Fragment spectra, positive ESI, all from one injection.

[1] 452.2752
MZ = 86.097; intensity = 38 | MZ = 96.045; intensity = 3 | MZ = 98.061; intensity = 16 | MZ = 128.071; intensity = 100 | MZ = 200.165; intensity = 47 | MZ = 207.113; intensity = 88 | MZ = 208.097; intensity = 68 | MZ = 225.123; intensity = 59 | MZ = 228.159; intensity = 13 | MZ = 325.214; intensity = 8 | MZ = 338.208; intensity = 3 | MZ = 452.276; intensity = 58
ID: Small ions: 98.061 C5H8NO+, 86.097 C5H12N+. Commonly read as 86.097 (leucine or isoleucine immonium), though other structures fit. Formula candidates: C23H38N3O6+ (score 0.30, explains 97%). tR 298 s.

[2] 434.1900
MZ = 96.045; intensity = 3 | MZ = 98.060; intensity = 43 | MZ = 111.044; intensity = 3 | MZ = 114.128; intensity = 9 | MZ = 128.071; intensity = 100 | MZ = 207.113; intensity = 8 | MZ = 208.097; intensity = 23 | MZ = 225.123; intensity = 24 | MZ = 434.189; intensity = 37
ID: Small ions: 114.128 C7H16N+, 98.060 C5H8NO+. tR 305 s.

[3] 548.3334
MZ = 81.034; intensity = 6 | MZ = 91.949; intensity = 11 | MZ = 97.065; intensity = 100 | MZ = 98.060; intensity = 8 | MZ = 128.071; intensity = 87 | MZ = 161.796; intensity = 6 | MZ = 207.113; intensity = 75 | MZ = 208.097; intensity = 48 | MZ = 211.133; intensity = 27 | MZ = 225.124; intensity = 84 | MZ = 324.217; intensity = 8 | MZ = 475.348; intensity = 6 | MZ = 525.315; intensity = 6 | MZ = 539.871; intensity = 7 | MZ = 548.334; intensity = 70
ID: Small ions: 98.060 C5H8NO+, 97.065 C6H9O+, 81.034 C5H5O+. Formula candidates: C29H46N3O7+ (score 0.28, explains 81%). tR 370 s.

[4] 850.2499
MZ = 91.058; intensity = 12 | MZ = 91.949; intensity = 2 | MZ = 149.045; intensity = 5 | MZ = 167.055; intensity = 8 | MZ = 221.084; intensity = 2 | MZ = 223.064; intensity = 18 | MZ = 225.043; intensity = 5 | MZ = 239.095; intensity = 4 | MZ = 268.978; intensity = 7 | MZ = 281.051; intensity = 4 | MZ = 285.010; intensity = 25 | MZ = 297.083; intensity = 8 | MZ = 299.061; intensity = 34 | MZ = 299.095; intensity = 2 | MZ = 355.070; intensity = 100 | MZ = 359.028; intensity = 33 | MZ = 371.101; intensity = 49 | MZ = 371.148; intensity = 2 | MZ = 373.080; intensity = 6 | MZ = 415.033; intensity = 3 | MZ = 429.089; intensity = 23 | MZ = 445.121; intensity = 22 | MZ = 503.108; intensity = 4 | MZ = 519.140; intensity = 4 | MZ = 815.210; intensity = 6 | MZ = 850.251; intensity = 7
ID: Reads as siloxane background ion. tR 467 s.

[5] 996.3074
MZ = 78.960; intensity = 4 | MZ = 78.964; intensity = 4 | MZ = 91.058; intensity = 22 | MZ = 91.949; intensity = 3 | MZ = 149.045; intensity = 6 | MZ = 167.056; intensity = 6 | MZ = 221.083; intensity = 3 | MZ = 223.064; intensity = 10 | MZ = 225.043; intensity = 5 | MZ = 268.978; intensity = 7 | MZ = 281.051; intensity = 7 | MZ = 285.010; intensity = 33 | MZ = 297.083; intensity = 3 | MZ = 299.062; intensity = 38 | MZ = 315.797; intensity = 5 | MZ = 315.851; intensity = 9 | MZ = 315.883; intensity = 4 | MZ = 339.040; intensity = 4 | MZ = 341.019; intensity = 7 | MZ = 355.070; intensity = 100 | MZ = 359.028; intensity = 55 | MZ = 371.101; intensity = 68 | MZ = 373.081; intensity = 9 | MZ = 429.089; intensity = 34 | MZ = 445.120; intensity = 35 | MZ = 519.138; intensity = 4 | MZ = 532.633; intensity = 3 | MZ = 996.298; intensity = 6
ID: Reads as siloxane background ion. tR 495 s.

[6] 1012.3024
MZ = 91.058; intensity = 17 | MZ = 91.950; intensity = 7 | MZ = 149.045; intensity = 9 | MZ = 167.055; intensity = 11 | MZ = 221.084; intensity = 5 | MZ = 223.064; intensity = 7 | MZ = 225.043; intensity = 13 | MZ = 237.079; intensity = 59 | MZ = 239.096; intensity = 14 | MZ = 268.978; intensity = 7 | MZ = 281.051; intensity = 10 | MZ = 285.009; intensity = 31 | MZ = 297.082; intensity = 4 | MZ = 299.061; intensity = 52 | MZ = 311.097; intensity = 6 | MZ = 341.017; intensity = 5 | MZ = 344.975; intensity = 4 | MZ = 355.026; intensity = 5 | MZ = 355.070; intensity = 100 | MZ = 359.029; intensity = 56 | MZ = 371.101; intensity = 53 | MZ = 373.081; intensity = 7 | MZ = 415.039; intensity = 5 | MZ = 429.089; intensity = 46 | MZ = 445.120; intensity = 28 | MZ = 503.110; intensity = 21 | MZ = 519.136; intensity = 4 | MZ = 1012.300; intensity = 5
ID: Reads as siloxane background ion. tR 502 s.

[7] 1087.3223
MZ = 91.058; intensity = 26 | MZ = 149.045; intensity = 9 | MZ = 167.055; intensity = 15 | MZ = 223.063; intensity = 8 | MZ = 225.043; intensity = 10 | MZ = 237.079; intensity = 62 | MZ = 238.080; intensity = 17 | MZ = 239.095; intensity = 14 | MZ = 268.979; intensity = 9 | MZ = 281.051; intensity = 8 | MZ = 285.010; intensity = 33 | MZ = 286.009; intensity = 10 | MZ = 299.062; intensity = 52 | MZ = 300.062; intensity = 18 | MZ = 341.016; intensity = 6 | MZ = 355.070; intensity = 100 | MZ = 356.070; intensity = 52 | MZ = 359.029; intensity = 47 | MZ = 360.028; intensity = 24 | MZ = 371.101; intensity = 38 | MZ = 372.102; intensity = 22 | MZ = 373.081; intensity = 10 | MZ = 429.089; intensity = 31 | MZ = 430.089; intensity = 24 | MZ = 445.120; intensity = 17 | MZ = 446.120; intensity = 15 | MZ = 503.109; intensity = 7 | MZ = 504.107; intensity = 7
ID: Reads as siloxane background ion. tR 506 s.

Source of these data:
MS platform: Q Exactive
Method: metabolomics LC-MS/MS, positive mode, Q Exactive
Run type: standard
Material: galinamide A
Study: Native Metabolomics Protease Inhibitor Screening of Cyanobacteria Extracts
